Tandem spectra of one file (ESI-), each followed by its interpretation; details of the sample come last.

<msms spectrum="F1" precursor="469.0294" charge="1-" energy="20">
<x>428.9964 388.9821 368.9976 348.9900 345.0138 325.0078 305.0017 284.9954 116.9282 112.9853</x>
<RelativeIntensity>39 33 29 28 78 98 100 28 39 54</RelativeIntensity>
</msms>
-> Unknown. The spectrum may be mixed. Observed at 832 s.

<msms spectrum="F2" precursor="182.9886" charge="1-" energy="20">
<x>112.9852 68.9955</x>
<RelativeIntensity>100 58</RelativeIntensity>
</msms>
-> Fragments: 112.9852 C2F3O2-, 68.9955 CF3-. Ion formula C3HF6O2-; adduct and structure open. Class: Organooxygen compounds. Observed at 833 s.

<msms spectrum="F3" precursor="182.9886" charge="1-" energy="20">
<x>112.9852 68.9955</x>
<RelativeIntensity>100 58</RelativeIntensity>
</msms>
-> Assigned ions: 112.9852 C2F3O2-, 68.9955 CF3-. Ion formula C3HF6O2-; adduct and structure open. Class: Organooxygen compounds. Observed at 837 s.

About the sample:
Organism or sample type: Homo sapiens
Instrument: Thermo Orbitrap Fusion Lumos Tribrid
Preparation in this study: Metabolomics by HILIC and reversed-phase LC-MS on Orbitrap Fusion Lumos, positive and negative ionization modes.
Material: CAR-T cells
Health: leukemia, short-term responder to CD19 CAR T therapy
Method: reversed-phase negative mode
Treatment: untreated control
Project: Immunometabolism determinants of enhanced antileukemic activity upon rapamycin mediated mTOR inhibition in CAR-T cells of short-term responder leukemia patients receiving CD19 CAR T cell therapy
